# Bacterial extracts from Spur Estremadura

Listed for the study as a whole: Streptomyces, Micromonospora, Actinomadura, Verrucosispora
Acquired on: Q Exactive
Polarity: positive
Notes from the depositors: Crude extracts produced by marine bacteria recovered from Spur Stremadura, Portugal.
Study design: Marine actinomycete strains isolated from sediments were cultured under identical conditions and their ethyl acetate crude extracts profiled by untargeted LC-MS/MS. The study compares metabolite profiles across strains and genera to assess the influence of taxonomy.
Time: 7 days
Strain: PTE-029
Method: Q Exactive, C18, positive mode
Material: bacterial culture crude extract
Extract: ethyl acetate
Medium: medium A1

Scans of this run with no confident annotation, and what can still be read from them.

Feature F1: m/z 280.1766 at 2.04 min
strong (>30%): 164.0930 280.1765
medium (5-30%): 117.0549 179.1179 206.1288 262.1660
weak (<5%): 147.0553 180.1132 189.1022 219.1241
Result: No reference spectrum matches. No formula scored well. Mass differences fit H2O to 262.1660. Small ions: 117.0549 C5H9O3+.

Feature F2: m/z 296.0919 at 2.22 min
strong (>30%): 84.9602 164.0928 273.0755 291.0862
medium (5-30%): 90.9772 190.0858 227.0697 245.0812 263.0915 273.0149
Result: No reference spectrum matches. No formula scored well.

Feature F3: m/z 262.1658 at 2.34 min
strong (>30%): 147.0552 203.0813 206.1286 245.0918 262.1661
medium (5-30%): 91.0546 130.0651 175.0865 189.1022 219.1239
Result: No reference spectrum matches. No formula scored well.

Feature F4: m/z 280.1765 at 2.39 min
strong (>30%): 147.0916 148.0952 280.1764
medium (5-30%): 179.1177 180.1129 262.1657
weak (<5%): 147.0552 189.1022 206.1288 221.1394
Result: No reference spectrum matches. Candidate ion formulas, none certain: C13H22N5O2+ 0.82. If right, neutral C13H21N5O2, [M+H]+. If C13H22N5O2+: assigned ions: 262.1657 C13H20N5O+, 206.1288 C11H16N3O+, 189.1022 C11H13N2O+, 180.1129 C9H14N3O+, 179.1177 C10H15N2O+, 147.0916 C9H11N2+, 147.0552 C8H7N2O+.

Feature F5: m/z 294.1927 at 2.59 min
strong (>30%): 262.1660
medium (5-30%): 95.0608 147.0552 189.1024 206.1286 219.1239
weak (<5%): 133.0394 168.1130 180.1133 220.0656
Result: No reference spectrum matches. Candidate ion formulas, none certain: C14H24N5O2+ 0.60. If right, neutral C14H23N5O2, [M+H]+. If C14H24N5O2+: fragments: 262.1660 C13H20N5O+, 219.1239 C11H15N4O+, 206.1286 C11H16N3O+, 189.1024 C11H13N2O+, 147.0552 C8H7N2O+, 133.0394 C7H5N2O+, 95.0608 C5H7N2+. Mass differences fit CH4O to 262.1660.

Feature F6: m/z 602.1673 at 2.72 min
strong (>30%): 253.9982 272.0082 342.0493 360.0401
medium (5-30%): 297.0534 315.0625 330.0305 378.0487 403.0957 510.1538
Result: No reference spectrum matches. Candidate ion formulas, none certain: C27H33NNaO11S+ 0.28.

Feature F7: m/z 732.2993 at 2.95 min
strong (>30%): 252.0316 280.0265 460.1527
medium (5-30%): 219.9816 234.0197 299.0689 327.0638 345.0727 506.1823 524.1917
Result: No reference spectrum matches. Candidate ion formulas, none certain: C38H47NNaO12+ 0.13.

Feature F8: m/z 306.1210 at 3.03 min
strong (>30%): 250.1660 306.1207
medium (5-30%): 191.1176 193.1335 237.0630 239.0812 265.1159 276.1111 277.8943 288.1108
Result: The ion is C16H17N3NaO2+. Another ion of the same compound would help confirm this.

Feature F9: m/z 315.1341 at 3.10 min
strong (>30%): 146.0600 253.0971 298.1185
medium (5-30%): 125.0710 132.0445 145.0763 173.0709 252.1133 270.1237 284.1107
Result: Ion formula probably C17H19N2O4+.

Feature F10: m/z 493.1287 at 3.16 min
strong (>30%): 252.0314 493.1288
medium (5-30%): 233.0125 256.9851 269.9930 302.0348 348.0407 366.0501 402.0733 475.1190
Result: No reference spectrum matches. Candidate ion formulas, none certain: C22H25N2O9S+ 0.16. Mass differences fit H2O to 475.1190.

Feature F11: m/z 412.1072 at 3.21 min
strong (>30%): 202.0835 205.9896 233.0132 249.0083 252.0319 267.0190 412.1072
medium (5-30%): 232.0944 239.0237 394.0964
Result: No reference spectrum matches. Candidate ion formulas, none certain: C19H20FKN3O4+ 0.65; C18H22NO8S+ 0.16. If right, neutral C19H20FN3O4, [M+K]+. If C19H20FKN3O4+: peaks explained: 394.0964 C19H18FKN3O3+, 267.0190 C9H9FKN2O4+, 249.0083 C9H7FKN2O3+, 239.0237 C8H9FKN2O3+, 233.0132 C9H7FKN2O2+. Mass differences fit H2O to 394.0964.

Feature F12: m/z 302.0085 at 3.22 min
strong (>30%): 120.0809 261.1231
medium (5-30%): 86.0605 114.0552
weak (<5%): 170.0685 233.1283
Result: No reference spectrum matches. No formula scored well. Small ions: 86.0605 C4H8NO+.

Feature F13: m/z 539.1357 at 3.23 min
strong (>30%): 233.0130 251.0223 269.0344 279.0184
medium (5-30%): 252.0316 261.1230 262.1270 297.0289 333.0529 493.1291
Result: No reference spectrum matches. Candidate ion formulas, none certain: C19H27N2O16+ 0.78. If right, neutral C19H26N2O16, [M+H]+. If C19H27N2O16+: fragments: 493.1291 C18H25N2O14+, 297.0289 C5H13O14+, 261.1230 C14H17N2O3+, 233.0130 C4H9O11+. Mass differences fit CH2O2 to 493.1291.

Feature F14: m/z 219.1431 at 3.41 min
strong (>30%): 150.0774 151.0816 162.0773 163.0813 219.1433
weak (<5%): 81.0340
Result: The ion is C11H16N5+. The selected precursor is its M+1 isotope peak.

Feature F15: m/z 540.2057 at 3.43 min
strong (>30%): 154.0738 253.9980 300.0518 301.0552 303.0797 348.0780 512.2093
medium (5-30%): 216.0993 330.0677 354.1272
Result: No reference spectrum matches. No formula scored well. Mass differences fit CO to 512.2093, C12H20O10 to 216.0993.

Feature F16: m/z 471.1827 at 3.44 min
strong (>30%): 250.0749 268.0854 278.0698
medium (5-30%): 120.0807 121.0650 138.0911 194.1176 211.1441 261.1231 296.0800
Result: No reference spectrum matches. No formula scored well. Small ions: 121.0650 C8H9O+, 120.0807 C8H10N+.

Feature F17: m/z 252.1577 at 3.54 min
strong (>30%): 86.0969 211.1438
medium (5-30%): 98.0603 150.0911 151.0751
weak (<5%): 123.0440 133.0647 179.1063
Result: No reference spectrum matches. No formula scored well. Small ions: 98.0603 C5H8NO+, 86.0969 C5H12N+. Possible markers: 86.0969 (leucine or isoleucine immonium).

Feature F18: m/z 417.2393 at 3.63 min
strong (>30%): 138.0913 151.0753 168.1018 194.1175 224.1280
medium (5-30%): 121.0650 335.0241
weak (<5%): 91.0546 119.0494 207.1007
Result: Ion formula probably C23H33N2O5+. (p = 0.60).
Fragment ions: m/z 91.0546 C7H7+; m/z 121.0650 C8H9O+; m/z 138.0913 C8H12NO+; m/z 151.0753 C9H11O2+; m/z 168.1018 C9H14NO2+; m/z 194.1175 C11H16NO2+; m/z 207.1007 C12H15O3+; m/z 224.1280 C12H18NO3+

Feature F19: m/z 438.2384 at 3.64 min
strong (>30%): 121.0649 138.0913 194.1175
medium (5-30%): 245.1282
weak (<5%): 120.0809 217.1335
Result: C25H32N3O4+; most likely C25H31N3O4 as [M+H]+. No structure assigned. (p = 0.77).
Possible structures (probability): 0.27 COc1ccc(CCN2CC(C(=O)N3CCCCC3c3cccnc3)CC2=O)cc1OC as [M+H]+; 0.20 C[N+](C)(C)c1ccc(CC(=O)OCCCCCCn2ccc3cc([N+](=O)[O-])ccc32)cc1 as [M]+; 0.53 none of these
Fragment ions: m/z 121.0649 C8H9O+; m/z 138.0913 C8H12NO+; m/z 194.1175 C11H16NO2+; m/z 245.1282 C14H17N2O2+

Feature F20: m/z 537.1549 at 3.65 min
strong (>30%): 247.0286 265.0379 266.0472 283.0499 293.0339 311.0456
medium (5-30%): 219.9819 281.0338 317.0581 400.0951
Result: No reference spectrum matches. Candidate ion formulas, none certain: C20H29N2O15+ 0.46; C24H29N2O10S+ 0.16.

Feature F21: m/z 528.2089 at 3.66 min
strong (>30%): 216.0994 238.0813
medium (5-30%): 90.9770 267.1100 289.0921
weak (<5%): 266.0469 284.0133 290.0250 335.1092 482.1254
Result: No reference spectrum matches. No formula scored well.

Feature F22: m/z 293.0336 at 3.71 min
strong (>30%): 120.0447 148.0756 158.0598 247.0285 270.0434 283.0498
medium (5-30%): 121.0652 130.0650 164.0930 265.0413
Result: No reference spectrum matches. No formula scored well. Mass differences fit CH2O2 to 247.0285. Small ions: 130.0650 C9H8N+, 121.0652 C8H9O+. Possible markers: 130.0650 (indole methylene).

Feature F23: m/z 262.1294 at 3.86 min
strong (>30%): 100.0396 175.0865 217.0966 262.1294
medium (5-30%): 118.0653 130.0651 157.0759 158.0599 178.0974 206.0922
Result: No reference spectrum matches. Candidate ion formulas, none certain: C12H16N5O2+ 0.82. If right, neutral C12H15N5O2, [M+H]+. If C12H16N5O2+: fragments: 206.0922 C10H12N3O2+, 178.0974 C9H12N3O+, 175.0865 C10H11N2O+, 158.0599 C10H8NO+, 157.0759 C10H9N2+, 130.0651 C9H8N+, 118.0653 C8H8N+, 100.0396 C4H6NO2+.

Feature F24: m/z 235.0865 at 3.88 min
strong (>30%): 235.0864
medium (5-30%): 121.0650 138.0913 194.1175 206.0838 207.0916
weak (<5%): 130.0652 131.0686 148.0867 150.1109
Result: Ion formula probably C15H11N2O+.

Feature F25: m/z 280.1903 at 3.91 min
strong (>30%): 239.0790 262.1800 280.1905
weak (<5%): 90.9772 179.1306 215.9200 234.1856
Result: Ion formula probably C16H26NO3+.

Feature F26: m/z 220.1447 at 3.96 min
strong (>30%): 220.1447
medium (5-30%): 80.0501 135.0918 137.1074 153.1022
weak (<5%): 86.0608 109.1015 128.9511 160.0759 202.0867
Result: Ion formula probably C12H18N3O+. (p = 0.58).
Fragment ions: m/z 80.0501 C5H6N+; m/z 86.0608 C4H8NO+; m/z 109.1015 C8H13+; m/z 135.0918 C8H11N2+; m/z 137.1074 C8H13N2+; m/z 153.1022 C8H13N2O+; m/z 160.0759 C10H10NO+; m/z 220.1447 C12H18N3O+ precursor

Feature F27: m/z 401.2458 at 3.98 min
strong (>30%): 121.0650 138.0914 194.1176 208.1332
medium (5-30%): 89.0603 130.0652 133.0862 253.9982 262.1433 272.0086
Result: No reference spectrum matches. Candidate ion formulas, none certain: C20H37N2O4S+ 0.14. Small ions: 133.0862 C6H13O3+, 130.0652 C9H8N+, 121.0650 C8H9O+, 89.0603 C4H9O2+. Possible markers: 130.0652 (indole methylene), 89.0603 (polyethylene glycol unit).

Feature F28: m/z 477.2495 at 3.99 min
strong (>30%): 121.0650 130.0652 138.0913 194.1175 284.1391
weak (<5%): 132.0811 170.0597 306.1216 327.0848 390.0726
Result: C27H33N4O4+; most likely C27H32N4O4 as [M+H]+. No structure assigned. (p = 0.80).
Possible structures for C27H32N4O4 [M+H]+ (probability): 0.34 COc1cc2c(cc1OC)CN(C(=O)CC1CCNCC1Cc1cc(-c3ccccn3)on1)CC2; 0.66 none of these
Fragment ions: m/z 121.0650 C8H9O+; m/z 130.0652 C9H8N+; m/z 138.0913 C8H12NO+; m/z 170.0597 C11H8NO+; m/z 194.1175 C11H16NO2+; m/z 284.1391 C16H18N3O2+

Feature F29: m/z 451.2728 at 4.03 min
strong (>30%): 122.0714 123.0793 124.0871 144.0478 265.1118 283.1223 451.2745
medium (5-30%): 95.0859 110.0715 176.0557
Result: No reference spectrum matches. No formula scored well. Small ions: 95.0859 C7H11+.

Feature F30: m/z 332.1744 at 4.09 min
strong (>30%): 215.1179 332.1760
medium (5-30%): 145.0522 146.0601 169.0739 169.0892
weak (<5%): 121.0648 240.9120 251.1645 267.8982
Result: Ion formula probably C21H22N3O+. (p = 0.63).
Fragment ions: m/z 121.0648 C8H9O+; m/z 146.0601 C9H8NO+; m/z 215.1179 C13H15N2O+; m/z 332.1760 C21H22N3O+ precursor
